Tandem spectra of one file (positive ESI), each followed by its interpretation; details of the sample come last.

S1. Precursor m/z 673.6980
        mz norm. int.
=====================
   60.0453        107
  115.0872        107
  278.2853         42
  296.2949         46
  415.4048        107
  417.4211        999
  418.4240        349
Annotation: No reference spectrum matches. No formula scored well. Fragments with one fitting formula: 115.0872 C5H11N2O+, 60.0453 C2H6NO+. Retention 1159 s.

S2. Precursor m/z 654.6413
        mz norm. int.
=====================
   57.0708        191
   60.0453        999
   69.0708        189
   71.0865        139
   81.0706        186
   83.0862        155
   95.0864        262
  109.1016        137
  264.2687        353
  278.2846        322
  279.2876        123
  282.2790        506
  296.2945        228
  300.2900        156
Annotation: Probably Cer 41:0;O3, C41H83NO4, as [M+H]+. Retention 1159 s.
Peak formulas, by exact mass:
- m/z 300.2900 C18H38NO2+
- m/z 282.2790 C18H36NO+
- m/z 278.2846 C19H36N+
- m/z 264.2687 C18H34N+
- m/z 109.1016 C8H13+
- m/z 95.0864 C7H11+
- m/z 83.0862 C6H11+
- m/z 81.0706 C6H9+
- m/z 71.0865 C5H11+
- m/z 69.0708 C5H9+
- m/z 60.0453 C2H6NO+
- m/z 57.0708 C4H9+

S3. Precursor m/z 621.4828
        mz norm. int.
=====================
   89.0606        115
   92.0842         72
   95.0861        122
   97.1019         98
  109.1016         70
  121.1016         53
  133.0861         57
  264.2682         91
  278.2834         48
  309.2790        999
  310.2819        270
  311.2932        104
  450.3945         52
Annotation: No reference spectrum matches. No formula scored well. Fragments with one fitting formula: 109.1016 C8H13+, 97.1019 C7H13+, 95.0861 C7H11+, 89.0606 C4H9O2+. Retention 1160 s.

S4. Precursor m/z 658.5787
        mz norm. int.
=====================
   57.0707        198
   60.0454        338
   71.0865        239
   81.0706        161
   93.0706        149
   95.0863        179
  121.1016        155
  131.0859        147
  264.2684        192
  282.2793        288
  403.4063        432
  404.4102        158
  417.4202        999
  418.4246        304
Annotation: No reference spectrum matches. No formula scored well. Fragments with one fitting formula: 131.0859 C10H11+, 95.0863 C7H11+, 93.0706 C7H9+, 81.0706 C6H9+, 71.0865 C5H11+, 57.0707 C4H9+. Retention 1160 s.

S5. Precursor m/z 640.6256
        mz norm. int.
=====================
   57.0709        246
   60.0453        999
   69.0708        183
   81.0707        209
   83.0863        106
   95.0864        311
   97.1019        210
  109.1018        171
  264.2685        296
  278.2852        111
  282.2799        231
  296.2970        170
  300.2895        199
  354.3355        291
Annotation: Tentative composition C40H82NO4+. The call may need more than this one scan. Retention 1160 s.
Peak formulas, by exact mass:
- m/z 296.2970 C19H38NO+
- m/z 282.2799 C18H36NO+
- m/z 278.2852 C19H36N+
- m/z 264.2685 C18H34N+
- m/z 109.1018 C8H13+
- m/z 97.1019 C7H13+
- m/z 95.0864 C7H11+
- m/z 83.0863 C6H11+
- m/z 81.0707 C6H9+
- m/z 69.0708 C5H9+
- m/z 60.0453 C2H6NO+
- m/z 57.0709 C4H9+

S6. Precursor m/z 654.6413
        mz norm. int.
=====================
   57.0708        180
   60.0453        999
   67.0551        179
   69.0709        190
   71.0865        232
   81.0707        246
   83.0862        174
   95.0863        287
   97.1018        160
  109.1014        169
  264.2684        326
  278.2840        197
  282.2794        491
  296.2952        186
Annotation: Probably Cer 41:0;O3, C41H83NO4, as [M+H]+. Retention 1161 s.
Peak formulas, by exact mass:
- m/z 296.2952 C19H38NO+
- m/z 282.2794 C18H36NO+
- m/z 109.1014 C8H13+
- m/z 97.1018 C7H13+
- m/z 95.0863 C7H11+
- m/z 83.0862 C6H11+
- m/z 81.0707 C6H9+
- m/z 71.0865 C5H11+
- m/z 69.0709 C5H9+
- m/z 67.0551 C5H7+
- m/z 60.0453 C2H6NO+
- m/z 57.0708 C4H9+

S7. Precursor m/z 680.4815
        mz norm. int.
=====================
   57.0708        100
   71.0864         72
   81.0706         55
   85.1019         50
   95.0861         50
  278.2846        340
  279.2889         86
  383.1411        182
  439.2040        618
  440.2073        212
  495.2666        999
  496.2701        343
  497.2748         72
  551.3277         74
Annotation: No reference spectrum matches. No formula scored well. Fragments with one fitting formula: 95.0861 C7H11+, 85.1019 C6H13+, 81.0706 C6H9+, 71.0864 C5H11+. Retention 1161 s.

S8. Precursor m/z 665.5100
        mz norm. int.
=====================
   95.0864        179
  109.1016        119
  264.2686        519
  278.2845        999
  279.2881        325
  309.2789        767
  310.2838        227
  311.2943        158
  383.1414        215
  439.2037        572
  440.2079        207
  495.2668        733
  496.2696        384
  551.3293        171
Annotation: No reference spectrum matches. No formula scored well. Fragments with one fitting formula: 109.1016 C8H13+, 95.0864 C7H11+. Retention 1162 s.

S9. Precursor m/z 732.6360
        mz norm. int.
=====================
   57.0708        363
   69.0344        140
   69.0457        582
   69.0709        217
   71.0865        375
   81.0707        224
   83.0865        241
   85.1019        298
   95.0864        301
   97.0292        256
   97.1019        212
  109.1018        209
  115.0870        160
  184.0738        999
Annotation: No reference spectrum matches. No formula scored well. Fragments with one fitting formula: 115.0870 C5H11N2O+, 109.1018 C8H13+, 97.1019 C7H13+, 97.0292 C5H5O2+, 95.0864 C7H11+, 85.1019 C6H13+, 83.0865 C6H11+, 81.0707 C6H9+, 71.0865 C5H11+, 69.0457 C3H5N2+, 69.0344 C4H5O+. Retention 1162 s.

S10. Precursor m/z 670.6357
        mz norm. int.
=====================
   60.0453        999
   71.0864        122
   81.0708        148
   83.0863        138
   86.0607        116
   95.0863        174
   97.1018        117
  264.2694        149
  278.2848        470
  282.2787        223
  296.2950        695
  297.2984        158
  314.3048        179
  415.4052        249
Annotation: Probably Cer 41:0;O4, C41H83NO5, as [M+H]+. Retention 1163 s.
Peak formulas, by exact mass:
- m/z 296.2950 C19H38NO+
- m/z 278.2848 C19H36N+
- m/z 264.2694 C18H34N+
- m/z 97.1018 C7H13+
- m/z 95.0863 C7H11+
- m/z 86.0607 C4H8NO+
- m/z 83.0863 C6H11+
- m/z 81.0708 C6H9+
- m/z 71.0864 C5H11+
- m/z 60.0453 C2H6NO+

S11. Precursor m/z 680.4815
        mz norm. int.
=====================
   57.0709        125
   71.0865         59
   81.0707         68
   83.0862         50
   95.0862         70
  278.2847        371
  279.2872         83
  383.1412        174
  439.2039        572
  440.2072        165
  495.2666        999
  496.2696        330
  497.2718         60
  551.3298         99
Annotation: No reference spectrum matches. No formula scored well. Fragments with one fitting formula: 95.0862 C7H11+, 83.0862 C6H11+, 81.0707 C6H9+, 71.0865 C5H11+. Retention 1163 s.

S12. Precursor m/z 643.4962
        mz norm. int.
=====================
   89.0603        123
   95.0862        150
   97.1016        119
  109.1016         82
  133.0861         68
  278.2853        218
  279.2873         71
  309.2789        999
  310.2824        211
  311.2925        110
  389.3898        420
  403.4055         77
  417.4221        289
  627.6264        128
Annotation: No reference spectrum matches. No formula scored well. Fragments with one fitting formula: 109.1016 C8H13+, 97.1016 C7H13+, 95.0862 C7H11+, 89.0603 C4H9O2+. Retention 1164 s.

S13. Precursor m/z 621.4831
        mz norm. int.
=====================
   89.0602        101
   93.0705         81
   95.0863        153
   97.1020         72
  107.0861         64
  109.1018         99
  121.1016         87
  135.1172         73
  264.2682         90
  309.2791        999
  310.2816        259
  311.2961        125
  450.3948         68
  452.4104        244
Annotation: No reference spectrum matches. Tentative formulas, best first: C36H65N2O6+ (score 0.19, explains 84%). Fragments with one fitting formula: 109.1018 C8H13+, 107.0861 C8H11+, 97.1020 C7H13+, 95.0863 C7H11+, 93.0705 C7H9+, 89.0602 C4H9O2+. Retention 1164 s.

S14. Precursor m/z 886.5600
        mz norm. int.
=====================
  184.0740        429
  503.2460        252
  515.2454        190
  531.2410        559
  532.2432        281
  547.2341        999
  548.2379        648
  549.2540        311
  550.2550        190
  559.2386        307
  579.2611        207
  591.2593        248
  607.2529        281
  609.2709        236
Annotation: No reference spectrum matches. No formula scored well. Retention 1164 s.

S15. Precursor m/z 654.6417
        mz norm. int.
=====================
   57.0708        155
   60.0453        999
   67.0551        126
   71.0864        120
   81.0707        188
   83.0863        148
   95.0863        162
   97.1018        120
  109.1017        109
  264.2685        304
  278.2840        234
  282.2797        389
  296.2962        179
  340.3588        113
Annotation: Probably Cer 41:0;O3, C41H83NO4, as [M+H]+. Retention 1164 s.
Peak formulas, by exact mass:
- m/z 340.3588 C22H46NO+
- m/z 296.2962 C19H38NO+
- m/z 282.2797 C18H36NO+
- m/z 264.2685 C18H34N+
- m/z 109.1017 C8H13+
- m/z 97.1018 C7H13+
- m/z 95.0863 C7H11+
- m/z 83.0863 C6H11+
- m/z 81.0707 C6H9+
- m/z 71.0864 C5H11+
- m/z 67.0551 C5H7+
- m/z 60.0453 C2H6NO+
- m/z 57.0708 C4H9+

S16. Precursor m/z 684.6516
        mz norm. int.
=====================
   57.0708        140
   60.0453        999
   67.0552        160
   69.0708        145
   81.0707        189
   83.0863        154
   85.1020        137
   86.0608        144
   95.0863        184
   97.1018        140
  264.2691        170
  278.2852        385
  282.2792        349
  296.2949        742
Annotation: Tentatively the lipid Cer 42:0;O4 (C42H85NO5, [M+H]+). Retention 1165 s.
Peak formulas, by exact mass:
- m/z 296.2949 C19H38NO+
- m/z 282.2792 C18H36NO+
- m/z 278.2852 C19H36N+
- m/z 264.2691 C18H34N+
- m/z 97.1018 C7H13+
- m/z 95.0863 C7H11+
- m/z 86.0608 C4H8NO+
- m/z 85.1020 C6H13+
- m/z 83.0863 C6H11+
- m/z 81.0707 C6H9+
- m/z 69.0708 C5H9+
- m/z 67.0552 C5H7+
- m/z 60.0453 C2H6NO+
- m/z 57.0708 C4H9+

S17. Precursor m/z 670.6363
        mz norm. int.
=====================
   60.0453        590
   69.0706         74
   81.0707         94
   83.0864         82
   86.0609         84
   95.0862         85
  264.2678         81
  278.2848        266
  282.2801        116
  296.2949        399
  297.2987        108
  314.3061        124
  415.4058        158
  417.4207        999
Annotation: Tentative composition C41H84NO5+. Retention 1165 s.
Peak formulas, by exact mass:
- m/z 314.3061 C19H40NO2+
- m/z 296.2949 C19H38NO+
- m/z 282.2801 C18H36NO+
- m/z 278.2848 C19H36N+
- m/z 95.0862 C7H11+
- m/z 86.0609 C4H8NO+
- m/z 83.0864 C6H11+
- m/z 81.0707 C6H9+
- m/z 69.0706 C5H9+
- m/z 60.0453 C2H6NO+

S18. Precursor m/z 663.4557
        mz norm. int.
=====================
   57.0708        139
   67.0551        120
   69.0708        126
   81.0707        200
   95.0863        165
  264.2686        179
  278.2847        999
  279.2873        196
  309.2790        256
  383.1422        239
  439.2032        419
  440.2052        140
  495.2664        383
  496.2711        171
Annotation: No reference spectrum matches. No formula scored well. Fragments with one fitting formula: 95.0863 C7H11+, 81.0707 C6H9+, 69.0708 C5H9+, 67.0551 C5H7+. Retention 1165 s.

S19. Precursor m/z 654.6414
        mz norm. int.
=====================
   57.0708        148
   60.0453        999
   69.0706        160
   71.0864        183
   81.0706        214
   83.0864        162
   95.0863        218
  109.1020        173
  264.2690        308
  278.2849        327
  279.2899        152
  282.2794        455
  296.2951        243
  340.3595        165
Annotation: Probably Cer 41:0;O3, C41H83NO4, as [M+H]+. Retention 1165 s.
Peak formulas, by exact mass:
- m/z 340.3595 C22H46NO+
- m/z 296.2951 C19H38NO+
- m/z 282.2794 C18H36NO+
- m/z 278.2849 C19H36N+
- m/z 264.2690 C18H34N+
- m/z 109.1020 C8H13+
- m/z 95.0863 C7H11+
- m/z 83.0864 C6H11+
- m/z 81.0706 C6H9+
- m/z 71.0864 C5H11+
- m/z 69.0706 C5H9+
- m/z 60.0453 C2H6NO+
- m/z 57.0708 C4H9+

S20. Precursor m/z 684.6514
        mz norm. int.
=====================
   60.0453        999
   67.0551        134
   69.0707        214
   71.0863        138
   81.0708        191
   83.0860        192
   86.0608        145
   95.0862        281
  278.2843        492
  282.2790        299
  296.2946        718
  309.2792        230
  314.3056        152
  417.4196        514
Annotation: Tentatively the lipid Cer 42:0;O4 (C42H85NO5, [M+H]+). Retention 1166 s.
Peak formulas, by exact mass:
- m/z 314.3056 C19H40NO2+
- m/z 309.2792 C20H37O2+
- m/z 282.2790 C18H36NO+
- m/z 278.2843 C19H36N+
- m/z 95.0862 C7H11+
- m/z 86.0608 C4H8NO+
- m/z 83.0860 C6H11+
- m/z 81.0708 C6H9+
- m/z 71.0863 C5H11+
- m/z 69.0707 C5H9+
- m/z 67.0551 C5H7+
- m/z 60.0453 C2H6NO+

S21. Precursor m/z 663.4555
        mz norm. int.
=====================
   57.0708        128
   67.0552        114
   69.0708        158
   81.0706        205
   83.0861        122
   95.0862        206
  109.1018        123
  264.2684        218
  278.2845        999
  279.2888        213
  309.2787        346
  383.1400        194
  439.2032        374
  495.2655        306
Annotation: Tentative composition C42H64O4P+. The call may need more than this one scan. Retention 1166 s.

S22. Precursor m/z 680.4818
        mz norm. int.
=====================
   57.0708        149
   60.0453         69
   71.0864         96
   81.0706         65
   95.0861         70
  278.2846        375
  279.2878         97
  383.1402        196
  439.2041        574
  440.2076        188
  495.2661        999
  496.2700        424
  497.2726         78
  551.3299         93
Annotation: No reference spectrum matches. No formula scored well. Fragments with one fitting formula: 95.0861 C7H11+, 81.0706 C6H9+, 71.0864 C5H11+, 60.0453 C2H6NO+, 57.0708 C4H9+. Retention 1167 s.

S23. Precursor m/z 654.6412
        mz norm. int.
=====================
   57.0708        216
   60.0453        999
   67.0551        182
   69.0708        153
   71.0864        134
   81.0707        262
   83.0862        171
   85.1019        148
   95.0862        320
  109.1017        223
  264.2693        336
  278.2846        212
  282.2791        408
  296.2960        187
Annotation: Probably Cer 41:0;O3, C41H83NO4, as [M+H]+. Retention 1168 s.
Peak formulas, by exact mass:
- m/z 296.2960 C19H38NO+
- m/z 282.2791 C18H36NO+
- m/z 278.2846 C19H36N+
- m/z 264.2693 C18H34N+
- m/z 109.1017 C8H13+
- m/z 95.0862 C7H11+
- m/z 85.1019 C6H13+
- m/z 83.0862 C6H11+
- m/z 81.0707 C6H9+
- m/z 71.0864 C5H11+
- m/z 69.0708 C5H9+
- m/z 67.0551 C5H7+
- m/z 60.0453 C2H6NO+
- m/z 57.0708 C4H9+

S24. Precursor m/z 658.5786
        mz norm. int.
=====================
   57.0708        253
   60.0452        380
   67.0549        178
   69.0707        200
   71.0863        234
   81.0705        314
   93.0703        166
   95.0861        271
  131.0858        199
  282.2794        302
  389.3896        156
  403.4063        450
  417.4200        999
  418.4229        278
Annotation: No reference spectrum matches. No formula scored well. Fragments with one fitting formula: 131.0858 C10H11+, 95.0861 C7H11+, 93.0703 C7H9+, 81.0705 C6H9+, 71.0863 C5H11+, 69.0707 C5H9+, 67.0549 C5H7+, 60.0452 C2H6NO+, 57.0708 C4H9+. Retention 1168 s.

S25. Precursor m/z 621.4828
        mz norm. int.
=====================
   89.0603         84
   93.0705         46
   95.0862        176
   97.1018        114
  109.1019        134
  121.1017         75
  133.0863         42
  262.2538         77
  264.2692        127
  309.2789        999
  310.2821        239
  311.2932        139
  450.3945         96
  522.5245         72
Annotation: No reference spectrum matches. No formula scored well. Fragments with one fitting formula: 109.1019 C8H13+, 97.1018 C7H13+, 95.0862 C7H11+, 89.0603 C4H9O2+. Retention 1168 s.

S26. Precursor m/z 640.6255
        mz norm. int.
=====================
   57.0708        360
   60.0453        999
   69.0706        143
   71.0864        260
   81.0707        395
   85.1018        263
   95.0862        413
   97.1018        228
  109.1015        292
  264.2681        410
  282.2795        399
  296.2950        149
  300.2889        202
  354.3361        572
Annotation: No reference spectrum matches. No formula scored well. Fragments with one fitting formula: 109.1015 C8H13+, 97.1018 C7H13+, 95.0862 C7H11+, 85.1018 C6H13+, 81.0707 C6H9+, 71.0864 C5H11+, 69.0706 C5H9+, 60.0453 C2H6NO+, 57.0708 C4H9+. Retention 1168 s.

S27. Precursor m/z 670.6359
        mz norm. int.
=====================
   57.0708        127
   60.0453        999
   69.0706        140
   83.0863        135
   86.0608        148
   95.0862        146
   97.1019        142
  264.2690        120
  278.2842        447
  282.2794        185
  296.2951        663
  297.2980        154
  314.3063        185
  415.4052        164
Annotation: Probably Cer 41:0;O4, C41H83NO5, as [M+H]+. Retention 1169 s.
Peak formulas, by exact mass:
- m/z 314.3063 C19H40NO2+
- m/z 296.2951 C19H38NO+
- m/z 282.2794 C18H36NO+
- m/z 278.2842 C19H36N+
- m/z 264.2690 C18H34N+
- m/z 97.1019 C7H13+
- m/z 95.0862 C7H11+
- m/z 86.0608 C4H8NO+
- m/z 83.0863 C6H11+
- m/z 69.0706 C5H9+
- m/z 60.0453 C2H6NO+
- m/z 57.0708 C4H9+

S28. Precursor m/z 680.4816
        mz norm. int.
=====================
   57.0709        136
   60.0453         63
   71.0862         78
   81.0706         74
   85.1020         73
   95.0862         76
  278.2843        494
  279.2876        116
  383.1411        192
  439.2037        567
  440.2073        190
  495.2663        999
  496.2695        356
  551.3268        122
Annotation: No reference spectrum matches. No formula scored well. Fragments with one fitting formula: 95.0862 C7H11+, 85.1020 C6H13+, 81.0706 C6H9+, 71.0862 C5H11+, 60.0453 C2H6NO+. Retention 1169 s.

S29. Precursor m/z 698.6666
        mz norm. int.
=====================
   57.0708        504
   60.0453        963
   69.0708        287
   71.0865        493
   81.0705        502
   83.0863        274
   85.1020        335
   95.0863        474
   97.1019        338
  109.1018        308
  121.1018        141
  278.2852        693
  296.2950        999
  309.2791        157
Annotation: Probably Cer 43:0;O4, C43H87NO5, as [M+H]+. Retention 1170 s.
Peak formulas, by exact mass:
- m/z 309.2791 C20H37O2+
- m/z 296.2950 C19H38NO+
- m/z 278.2852 C19H36N+
- m/z 109.1018 C8H13+
- m/z 97.1019 C7H13+
- m/z 95.0863 C7H11+
- m/z 85.1020 C6H13+
- m/z 83.0863 C6H11+
- m/z 81.0705 C6H9+
- m/z 71.0865 C5H11+
- m/z 69.0708 C5H9+
- m/z 60.0453 C2H6NO+
- m/z 57.0708 C4H9+

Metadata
Source: Theonella swinhoei
MS platform: Q Exactive
Study design: Extracts of Theonella swinhoei (white chemotype) sponges from Israel and Japan were analysed by LC-MS to study production of theonellamide peptides. Runs cover whole sponge, separated cell fractions and different extraction or acquisition settings.
Preparation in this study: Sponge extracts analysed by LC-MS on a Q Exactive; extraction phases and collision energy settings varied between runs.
Sample metadata: extract: 1-phase extraction
Study: Theonella swinhoei (white chemotype)
